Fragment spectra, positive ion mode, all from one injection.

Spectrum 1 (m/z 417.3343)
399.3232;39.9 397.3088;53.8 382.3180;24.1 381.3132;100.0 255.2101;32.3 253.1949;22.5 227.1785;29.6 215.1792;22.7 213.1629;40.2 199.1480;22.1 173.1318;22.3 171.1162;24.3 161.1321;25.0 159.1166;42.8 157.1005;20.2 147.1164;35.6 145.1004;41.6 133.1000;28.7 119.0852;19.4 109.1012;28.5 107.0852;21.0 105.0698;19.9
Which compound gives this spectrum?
Likely 5beta-cholestane-3alpha,7alpha,12alpha,24,26-pentol, CC(CO)C(O)CCC(C)C1CCC2C3C(O)CC4CC(O)CCC4(C)C3CC(O)C12C or a close isomer (C27H48O5, [M+H-2H2O]+). Likely class: Steroids and steroid derivatives. (p = 0.73). Eluted at 5.8 min.
Peak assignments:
m/z 105.0698 C8H9+
m/z 107.0852 C8H11+
m/z 109.1012 C8H13+
m/z 119.0852 C9H11+
m/z 133.1000 C10H13+
m/z 145.1004 C11H13+
m/z 147.1164 C11H15+
m/z 157.1005 C12H13+
m/z 159.1166 C12H15+
m/z 161.1321 C12H17+
m/z 171.1162 C13H15+
m/z 173.1318 C13H17+
m/z 199.1480 C15H19+
m/z 213.1629 C16H21+
m/z 215.1792 C16H23+
m/z 227.1785 C17H23+
m/z 255.2101 C19H27+
m/z 381.3132 C27H41O+
m/z 399.3232 C27H43O2+

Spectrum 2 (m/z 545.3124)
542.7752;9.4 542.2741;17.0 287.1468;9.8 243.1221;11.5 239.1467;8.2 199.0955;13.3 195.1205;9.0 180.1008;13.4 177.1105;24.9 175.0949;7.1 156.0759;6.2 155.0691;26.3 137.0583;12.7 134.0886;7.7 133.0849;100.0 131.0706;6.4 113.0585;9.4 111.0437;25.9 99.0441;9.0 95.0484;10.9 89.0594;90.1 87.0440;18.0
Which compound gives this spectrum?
By mass alone: 89.0594 C4H9O2+, 87.0440 C4H7O2+. Often a marker: 89.0594 (polyethylene glycol unit); isomers are possible. Eluted at 4.3 min.

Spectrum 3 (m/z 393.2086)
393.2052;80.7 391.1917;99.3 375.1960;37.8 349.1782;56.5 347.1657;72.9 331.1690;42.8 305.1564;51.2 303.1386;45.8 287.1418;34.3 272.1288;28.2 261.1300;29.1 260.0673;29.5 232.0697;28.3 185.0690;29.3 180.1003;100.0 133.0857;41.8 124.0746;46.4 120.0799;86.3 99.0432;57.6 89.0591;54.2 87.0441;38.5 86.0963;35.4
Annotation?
Precursor loses H2O to 375.1960, C2H6O to 347.1657. By mass alone: 89.0591 C4H9O2+, 87.0441 C4H7O2+, 86.0963 C5H12N+. Often a marker: 89.0591 (polyethylene glycol unit), 86.0963 (leucine or isoleucine immonium); isomers are possible. Eluted at 4.1 min.

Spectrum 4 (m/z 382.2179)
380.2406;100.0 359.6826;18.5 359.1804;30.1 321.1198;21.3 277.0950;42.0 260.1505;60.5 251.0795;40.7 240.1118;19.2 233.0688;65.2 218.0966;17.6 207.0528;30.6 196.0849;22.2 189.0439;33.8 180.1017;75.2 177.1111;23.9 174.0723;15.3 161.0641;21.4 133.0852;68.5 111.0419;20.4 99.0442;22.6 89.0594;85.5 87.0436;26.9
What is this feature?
By mass alone: 89.0594 C4H9O2+, 87.0436 C4H7O2+. Often a marker: 89.0594 (polyethylene glycol unit); isomers are possible. Eluted at 4.1 min.

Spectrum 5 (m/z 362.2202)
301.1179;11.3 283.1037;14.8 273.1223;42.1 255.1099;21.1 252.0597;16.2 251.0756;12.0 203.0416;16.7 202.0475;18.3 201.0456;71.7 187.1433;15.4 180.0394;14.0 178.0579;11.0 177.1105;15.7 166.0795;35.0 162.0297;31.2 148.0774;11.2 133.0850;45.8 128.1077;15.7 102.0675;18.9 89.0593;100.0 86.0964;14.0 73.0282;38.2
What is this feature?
By mass alone: 128.1077 C7H14NO+, 89.0593 C4H9O2+, 86.0964 C5H12N+, 73.0282 C3H5O2+. Often a marker: 89.0593 (polyethylene glycol unit); isomers are possible. Eluted at 4.1 min.

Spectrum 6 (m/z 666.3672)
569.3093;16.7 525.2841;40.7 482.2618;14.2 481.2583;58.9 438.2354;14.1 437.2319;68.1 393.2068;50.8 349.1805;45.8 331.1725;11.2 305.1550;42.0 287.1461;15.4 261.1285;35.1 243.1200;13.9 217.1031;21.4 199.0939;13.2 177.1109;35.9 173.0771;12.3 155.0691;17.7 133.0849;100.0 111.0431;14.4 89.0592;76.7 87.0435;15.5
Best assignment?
By mass alone: 89.0592 C4H9O2+, 87.0435 C4H7O2+. Often a marker: 89.0592 (polyethylene glycol unit); isomers are possible. Eluted at 4.4 min.

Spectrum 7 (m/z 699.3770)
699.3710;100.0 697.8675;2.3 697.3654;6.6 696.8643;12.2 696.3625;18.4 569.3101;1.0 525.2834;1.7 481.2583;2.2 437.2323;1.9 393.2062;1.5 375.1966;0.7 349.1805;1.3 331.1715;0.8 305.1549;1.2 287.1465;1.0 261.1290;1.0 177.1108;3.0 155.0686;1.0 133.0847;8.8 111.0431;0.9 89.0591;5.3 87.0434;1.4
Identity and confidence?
By mass alone: 89.0591 C4H9O2+, 87.0434 C4H7O2+. Often a marker: 89.0591 (polyethylene glycol unit); isomers are possible. Eluted at 4.5 min.

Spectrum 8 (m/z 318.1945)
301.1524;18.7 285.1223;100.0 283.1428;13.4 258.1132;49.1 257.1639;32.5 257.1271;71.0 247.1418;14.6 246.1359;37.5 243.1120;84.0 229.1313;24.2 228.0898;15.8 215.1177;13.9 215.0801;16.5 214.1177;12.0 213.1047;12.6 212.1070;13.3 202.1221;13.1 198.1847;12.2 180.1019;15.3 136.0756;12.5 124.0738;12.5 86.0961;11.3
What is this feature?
By mass alone: 86.0961 C5H12N+. Eluted at 4.0 min.

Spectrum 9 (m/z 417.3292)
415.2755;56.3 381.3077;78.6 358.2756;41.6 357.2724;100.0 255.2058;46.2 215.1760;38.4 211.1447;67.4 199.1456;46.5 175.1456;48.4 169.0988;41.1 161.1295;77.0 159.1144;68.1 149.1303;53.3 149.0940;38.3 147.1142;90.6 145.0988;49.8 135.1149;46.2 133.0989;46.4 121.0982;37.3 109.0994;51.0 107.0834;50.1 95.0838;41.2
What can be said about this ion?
Precursor loses 2 H2O to 381.3077. Eluted at 6.1 min.

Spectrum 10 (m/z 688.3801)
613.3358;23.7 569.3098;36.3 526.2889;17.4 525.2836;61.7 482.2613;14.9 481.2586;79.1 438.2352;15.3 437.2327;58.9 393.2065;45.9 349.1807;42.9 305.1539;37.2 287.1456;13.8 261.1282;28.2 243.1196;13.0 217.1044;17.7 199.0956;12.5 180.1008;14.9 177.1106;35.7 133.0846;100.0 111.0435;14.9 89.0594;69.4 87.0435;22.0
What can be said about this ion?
By mass alone: 89.0594 C4H9O2+, 87.0435 C4H7O2+. Often a marker: 89.0594 (polyethylene glycol unit); isomers are possible. Eluted at 4.5 min.

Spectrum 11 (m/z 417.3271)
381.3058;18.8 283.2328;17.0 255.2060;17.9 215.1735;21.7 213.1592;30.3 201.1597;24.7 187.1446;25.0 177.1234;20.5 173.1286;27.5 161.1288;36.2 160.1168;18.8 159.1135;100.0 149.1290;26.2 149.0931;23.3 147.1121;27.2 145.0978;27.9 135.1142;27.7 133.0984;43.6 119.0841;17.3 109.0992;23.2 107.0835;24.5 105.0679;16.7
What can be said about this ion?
Precursor loses 2 H2O to 381.3058. By mass alone: 147.1121 C6H15N2O2+. Eluted at 5.8 min.

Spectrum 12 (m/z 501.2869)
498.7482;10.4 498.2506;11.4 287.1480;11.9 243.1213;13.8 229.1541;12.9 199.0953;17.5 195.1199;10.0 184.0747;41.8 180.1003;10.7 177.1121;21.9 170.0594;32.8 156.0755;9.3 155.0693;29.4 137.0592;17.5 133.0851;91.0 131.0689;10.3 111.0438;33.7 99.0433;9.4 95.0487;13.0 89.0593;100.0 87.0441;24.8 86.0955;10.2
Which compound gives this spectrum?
By mass alone: 89.0593 C4H9O2+, 87.0441 C4H7O2+, 86.0955 C5H12N+. Often a marker: 89.0593 (polyethylene glycol unit); isomers are possible. Eluted at 4.2 min.

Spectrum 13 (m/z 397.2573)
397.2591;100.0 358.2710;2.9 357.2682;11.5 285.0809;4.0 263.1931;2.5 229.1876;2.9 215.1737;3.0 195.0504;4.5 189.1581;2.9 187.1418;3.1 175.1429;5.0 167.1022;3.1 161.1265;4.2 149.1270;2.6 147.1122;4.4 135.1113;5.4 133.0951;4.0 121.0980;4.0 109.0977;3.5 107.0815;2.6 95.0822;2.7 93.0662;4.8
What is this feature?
By mass alone: 147.1122 C6H15N2O2+. Eluted at 5.6 min.

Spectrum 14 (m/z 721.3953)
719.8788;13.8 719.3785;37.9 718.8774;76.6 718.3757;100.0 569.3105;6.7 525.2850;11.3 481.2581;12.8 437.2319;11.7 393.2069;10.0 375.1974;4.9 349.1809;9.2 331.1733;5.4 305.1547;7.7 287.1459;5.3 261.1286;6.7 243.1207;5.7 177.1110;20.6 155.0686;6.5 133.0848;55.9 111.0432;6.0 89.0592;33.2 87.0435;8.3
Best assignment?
By mass alone: 89.0592 C4H9O2+, 87.0435 C4H7O2+. Often a marker: 89.0592 (polyethylene glycol unit); isomers are possible. Eluted at 4.5 min.

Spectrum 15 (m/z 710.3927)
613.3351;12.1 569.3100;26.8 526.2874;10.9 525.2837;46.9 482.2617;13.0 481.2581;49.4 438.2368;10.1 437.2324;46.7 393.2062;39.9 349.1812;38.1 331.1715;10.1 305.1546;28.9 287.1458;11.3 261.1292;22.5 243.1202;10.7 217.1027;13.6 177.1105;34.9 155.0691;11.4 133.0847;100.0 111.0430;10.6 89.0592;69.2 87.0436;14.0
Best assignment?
By mass alone: 89.0592 C4H9O2+, 87.0436 C4H7O2+. Often a marker: 89.0592 (polyethylene glycol unit); isomers are possible. Eluted at 4.5 min.

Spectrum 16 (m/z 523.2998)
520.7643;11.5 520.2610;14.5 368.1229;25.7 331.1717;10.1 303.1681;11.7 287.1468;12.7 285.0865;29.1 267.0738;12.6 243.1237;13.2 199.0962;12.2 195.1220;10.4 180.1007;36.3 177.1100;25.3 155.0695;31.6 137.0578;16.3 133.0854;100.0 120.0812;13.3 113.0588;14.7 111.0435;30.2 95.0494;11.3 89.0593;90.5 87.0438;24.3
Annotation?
By mass alone: 120.0812 C8H10N+, 89.0593 C4H9O2+, 87.0438 C4H7O2+. Often a marker: 89.0593 (polyethylene glycol unit); isomers are possible. Eluted at 4.2 min.

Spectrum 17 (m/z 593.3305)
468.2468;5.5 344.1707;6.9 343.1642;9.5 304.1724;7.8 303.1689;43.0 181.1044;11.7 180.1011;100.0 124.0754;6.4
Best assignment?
[M+H]+ of C33H44N4O6; best candidate, uncertain: Urobilinogen, CCC1=C(C)C(Cc2[nH]c(Cc3[nH]c(CC4NC(=O)C(C)=C4CC)c(C)c3CCC(=O)O)c(CCC(=O)O)c2C)NC1=O. Likely class: Tetrapyrroles and derivatives. (p = 0.65). Eluted at 5.9 min.
Candidates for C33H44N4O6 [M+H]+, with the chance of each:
Urobilinogen, CCC1=C(C)C(Cc2[nH]c(Cc3[nH]c(CC4NC(=O)C(C)=C4CC)c(C)c3CCC(=O)O)c(CCC(=O)O)c2C)NC1=O: 0.65
CCC1=C(C)C(Cc2[nH]c(Cc3[nH]c(CC4NC(=O)C(CC)=C4C)c(C)c3CCC(=O)O)c(CCC(=O)O)c2C)NC1=O: 0.06
other: 0.29
Peak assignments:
m/z 124.0754 C7H10NO+
m/z 180.1011 C10H14NO2+
m/z 303.1689 C17H23N2O3+
m/z 343.1642 C19H23N2O4+
m/z 468.2468 C26H34N3O5+

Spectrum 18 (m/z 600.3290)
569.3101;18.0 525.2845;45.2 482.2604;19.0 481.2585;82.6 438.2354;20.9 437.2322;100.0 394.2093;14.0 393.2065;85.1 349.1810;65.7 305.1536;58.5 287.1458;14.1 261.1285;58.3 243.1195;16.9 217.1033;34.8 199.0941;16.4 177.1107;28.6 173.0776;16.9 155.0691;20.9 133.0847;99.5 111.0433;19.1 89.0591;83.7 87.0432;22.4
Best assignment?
By mass alone: 89.0591 C4H9O2+, 87.0432 C4H7O2+. Often a marker: 89.0591 (polyethylene glycol unit); isomers are possible. Eluted at 4.3 min.

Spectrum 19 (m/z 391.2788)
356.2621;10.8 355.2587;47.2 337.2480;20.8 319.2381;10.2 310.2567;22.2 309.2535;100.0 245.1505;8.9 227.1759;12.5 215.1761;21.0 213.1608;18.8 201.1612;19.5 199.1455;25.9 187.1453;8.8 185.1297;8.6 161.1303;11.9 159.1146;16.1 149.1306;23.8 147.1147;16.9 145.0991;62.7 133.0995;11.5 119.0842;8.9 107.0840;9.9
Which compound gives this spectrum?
Precursor loses 2 H2O to 355.2587, 3 H2O to 337.2480. Eluted at 6.1 min.

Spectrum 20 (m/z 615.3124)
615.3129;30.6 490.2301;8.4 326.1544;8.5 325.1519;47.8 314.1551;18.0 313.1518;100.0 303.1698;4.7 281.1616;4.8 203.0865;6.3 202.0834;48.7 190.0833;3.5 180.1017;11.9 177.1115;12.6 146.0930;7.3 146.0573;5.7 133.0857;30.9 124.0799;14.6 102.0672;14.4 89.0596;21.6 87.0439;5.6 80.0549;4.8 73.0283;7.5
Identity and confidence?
[M+Na]+ of C33H44N4O6; best candidate, uncertain: Urobilinogen, CCC1=C(C)C(Cc2[nH]c(Cc3[nH]c(CC4NC(=O)C(C)=C4CC)c(C)c3CCC(=O)O)c(CCC(=O)O)c2C)NC1=O. Likely class: Tetrapyrroles and derivatives. (p = 0.53). Eluted at 5.8 min.
Candidates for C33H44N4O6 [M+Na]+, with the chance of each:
Urobilinogen, CCC1=C(C)C(Cc2[nH]c(Cc3[nH]c(CC4NC(=O)C(C)=C4CC)c(C)c3CCC(=O)O)c(CCC(=O)O)c2C)NC1=O: 0.53
CCC1=C(C)C(Cc2[nH]c(Cc3[nH]c(CC4NC(=O)C(CC)=C4C)c(C)c3CCC(=O)O)c(CCC(=O)O)c2C)NC1=O: 0.10
other: 0.37
Peak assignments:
m/z 73.0283 C3H5O2+
m/z 87.0439 C4H7O2+
m/z 146.0573 C7H9NNaO+
m/z 180.1017 C10H14NO2+
m/z 615.3129 precursor

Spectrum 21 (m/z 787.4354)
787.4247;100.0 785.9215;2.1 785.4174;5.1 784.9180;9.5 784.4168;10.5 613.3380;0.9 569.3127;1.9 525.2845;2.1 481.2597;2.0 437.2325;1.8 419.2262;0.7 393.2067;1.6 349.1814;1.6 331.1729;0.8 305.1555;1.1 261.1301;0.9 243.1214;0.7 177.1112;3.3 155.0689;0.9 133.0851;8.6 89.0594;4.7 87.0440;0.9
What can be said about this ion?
By mass alone: 89.0594 C4H9O2+, 87.0440 C4H7O2+. Often a marker: 89.0594 (polyethylene glycol unit); isomers are possible. Eluted at 4.6 min.

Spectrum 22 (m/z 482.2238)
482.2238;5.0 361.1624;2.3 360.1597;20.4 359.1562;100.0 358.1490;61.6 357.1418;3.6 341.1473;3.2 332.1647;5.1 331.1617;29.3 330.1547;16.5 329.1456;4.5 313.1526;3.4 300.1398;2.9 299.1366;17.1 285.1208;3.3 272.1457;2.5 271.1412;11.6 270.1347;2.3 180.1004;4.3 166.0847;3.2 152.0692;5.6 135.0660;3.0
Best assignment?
C26H32N3O6+; most likely C26H31N3O6 as [M+H]+. No structure assigned. Some main peaks are unassigned, so the spectrum may be mixed. Eluted at 4.9 min.

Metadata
Sample origin: Homo sapiens
Instrument: maXis
Extract: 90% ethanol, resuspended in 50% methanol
Material: feces (swab extract)
Method: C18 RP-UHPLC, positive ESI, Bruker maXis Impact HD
Data set: feeding study
Accession: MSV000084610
